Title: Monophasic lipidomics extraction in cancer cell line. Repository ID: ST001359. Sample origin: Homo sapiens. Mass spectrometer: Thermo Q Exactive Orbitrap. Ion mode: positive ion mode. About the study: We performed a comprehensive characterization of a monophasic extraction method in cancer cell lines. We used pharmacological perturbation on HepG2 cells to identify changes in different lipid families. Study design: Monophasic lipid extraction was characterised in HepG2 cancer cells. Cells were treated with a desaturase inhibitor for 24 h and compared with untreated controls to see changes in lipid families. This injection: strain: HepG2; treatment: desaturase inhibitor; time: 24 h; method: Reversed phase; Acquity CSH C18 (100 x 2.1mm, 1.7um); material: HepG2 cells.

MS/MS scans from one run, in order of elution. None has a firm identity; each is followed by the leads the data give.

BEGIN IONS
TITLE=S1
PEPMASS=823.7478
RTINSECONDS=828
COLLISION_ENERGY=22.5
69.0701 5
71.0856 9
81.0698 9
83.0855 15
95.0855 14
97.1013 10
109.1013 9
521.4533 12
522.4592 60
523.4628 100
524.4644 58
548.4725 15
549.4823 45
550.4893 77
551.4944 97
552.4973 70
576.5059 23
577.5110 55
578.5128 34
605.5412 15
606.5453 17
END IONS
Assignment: Composition C50H99N2O6+; not identified further. Another ion of the same compound would help confirm this.

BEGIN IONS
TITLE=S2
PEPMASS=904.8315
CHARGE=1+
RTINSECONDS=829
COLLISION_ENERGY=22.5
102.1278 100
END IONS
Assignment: Ion formula probably C57H110NO6+. This scan alone may not settle the call. (p = 0.82)

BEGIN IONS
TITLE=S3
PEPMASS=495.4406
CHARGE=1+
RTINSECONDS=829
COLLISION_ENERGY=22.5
71.0857 8 C5H11+
80.0018 5
81.0705 7 C6H9+
95.0855 6 C7H11+
103.0031 7 C3H3O4+
109.1015 11 C8H13+
183.1754 9
443.7727 7
495.4407 100 C31H59O4+ (precursor)
END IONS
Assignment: Ion formula probably C31H59O4+.

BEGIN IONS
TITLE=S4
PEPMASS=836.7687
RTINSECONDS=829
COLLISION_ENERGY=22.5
59.0607 29
60.0810 100 C3H10N+
457.8914 4
END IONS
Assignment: Ion formula probably C52H102NO6+. This scan alone may not settle the call. (p = 0.70)

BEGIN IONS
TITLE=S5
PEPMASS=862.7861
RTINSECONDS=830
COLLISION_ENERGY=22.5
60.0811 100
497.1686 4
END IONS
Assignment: Ion formula probably C54H104NO6+. (p = 0.87)

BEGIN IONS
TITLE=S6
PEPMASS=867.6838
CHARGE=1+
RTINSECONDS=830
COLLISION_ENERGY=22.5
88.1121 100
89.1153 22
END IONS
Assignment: Ion formula probably C53H96KO6+. Another ion of the same compound would help confirm this. Some main peaks are unassigned, so the spectrum may be mixed.

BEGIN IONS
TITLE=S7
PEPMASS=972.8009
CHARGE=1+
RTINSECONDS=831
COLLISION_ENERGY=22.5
74.9414 7
78.0519 8
93.0698 9 C7H9+
142.9483 100
171.1162 10 C13H15+
182.1374 8
205.1942 13 C15H25+
303.7700 9
339.2910 14 C21H39O3+
350.7711 8
407.7471 9
569.4455 8
585.5786 8 C37H77O4+
619.7980 10
627.5317 41 C41H71O4+
649.5183 32 C43H69O4+
776.3750 9
852.7102 55 C54H94NO6+
END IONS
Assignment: Composition C63H106NO6+; not identified further. Likely class: Glycerolipids. (p = 0.99)

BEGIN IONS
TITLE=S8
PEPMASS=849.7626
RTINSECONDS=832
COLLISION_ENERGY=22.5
81.0699 5 C6H9+
83.0856 9 C6H11+
95.0856 11 C7H11+
109.1011 12 C8H13+
135.1167 5 C10H15+
237.2212 8 C16H29O+
340.2946 4
547.4717 14 C35H63O4+
548.4758 45
549.4788 82
550.4842 65 C34H64NO4+
551.4961 25
552.4974 19 C34H66NO4+
574.4918 5
575.4996 19 C32H67N2O6+
576.5063 59
577.5103 100
578.5125 66 C36H68NO4+
603.5270 9 C34H71N2O6+
604.5325 13 C38H70NO4+
605.5409 9
606.5433 5 C38H72NO4+
END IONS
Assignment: Ion formula probably C52H101N2O6+. Another ion of the same compound would help confirm this. (p = 0.75)

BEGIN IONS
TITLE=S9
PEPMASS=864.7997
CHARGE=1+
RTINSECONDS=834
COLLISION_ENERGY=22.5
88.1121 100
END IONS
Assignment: Ion formula probably C54H106NO6+. This scan alone may not settle the call. (p = 0.78)

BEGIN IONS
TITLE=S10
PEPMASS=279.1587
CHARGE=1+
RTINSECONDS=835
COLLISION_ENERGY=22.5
149.0233 100 C8H5O3+
END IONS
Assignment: Likely formula C16H22O4 ([M+H]+, ion C16H23O4+). Likely class: Benzene and substituted derivatives. (p = 0.72).
Ranked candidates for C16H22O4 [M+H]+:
Dibutyl phthalate, CCCCOC(=O)c1ccccc1C(=O)OCCCC, p=44%
Diisobutyl phthalate, CC(C)COC(=O)c1ccccc1C(=O)OCC(C)C, p=9%
Butyl isobutyl phthalate, CCCCOC(=O)c1ccccc1C(=O)OCC(C)C, p=6%
Octyl hydrogen phthalate, CCCCCCCCOC(=O)c1ccccc1C(=O)O, p=5%
other, p=36%

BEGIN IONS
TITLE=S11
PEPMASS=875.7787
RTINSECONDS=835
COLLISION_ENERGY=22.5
67.0547 6 C5H7+
69.0701 9 C5H9+
81.0697 22 C6H9+
95.0857 11 C7H11+
96.0890 6
97.1005 6 C7H13+
121.1013 11 C9H13+
135.1169 9 C10H15+
136.1200 7
137.1322 9 C10H17+
264.2402 6
301.7287 7
402.9463 6
573.4847 9
574.4940 54
575.4942 100
576.5032 96
577.5115 94 C32H69N2O6+
578.5109 63 C36H68NO4+
602.5252 47
603.5264 95
604.5322 55 C38H70NO4+
END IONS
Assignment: Composition C54H103N2O6+; not identified further. Another ion of the same compound would help confirm this. (p = 0.95)

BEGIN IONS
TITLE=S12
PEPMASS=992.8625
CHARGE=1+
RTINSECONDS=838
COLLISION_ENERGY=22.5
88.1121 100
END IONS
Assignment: Ion formula probably C64H114NO6+. This scan alone may not settle the call. (p = 0.70)

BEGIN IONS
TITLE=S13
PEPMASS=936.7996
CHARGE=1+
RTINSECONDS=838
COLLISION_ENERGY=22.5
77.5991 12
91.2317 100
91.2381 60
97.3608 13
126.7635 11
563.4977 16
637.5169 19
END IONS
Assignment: Ion formula probably C60H106NO6+. This scan alone may not settle the call. Some main peaks are unassigned, so the spectrum may be mixed.

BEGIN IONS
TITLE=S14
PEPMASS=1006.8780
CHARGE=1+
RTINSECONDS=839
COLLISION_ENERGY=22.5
102.1278 100 C6H16N+
END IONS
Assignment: Ion formula probably C65H116NO6+. (p = 0.60)

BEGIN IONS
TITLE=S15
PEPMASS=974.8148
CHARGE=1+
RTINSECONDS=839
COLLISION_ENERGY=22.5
81.0697 26 C6H9+
194.7906 29
308.1407 28 C20H20O3+•
476.4996 33
538.8391 30
601.5184 100 C39H69O4+
675.5354 33 C45H71O4+
844.7757 34 C54H102NO5+
943.3003 31
END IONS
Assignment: Ion formula probably C63H108NO6+. Likely class: Glycerolipids. (p = 0.82)
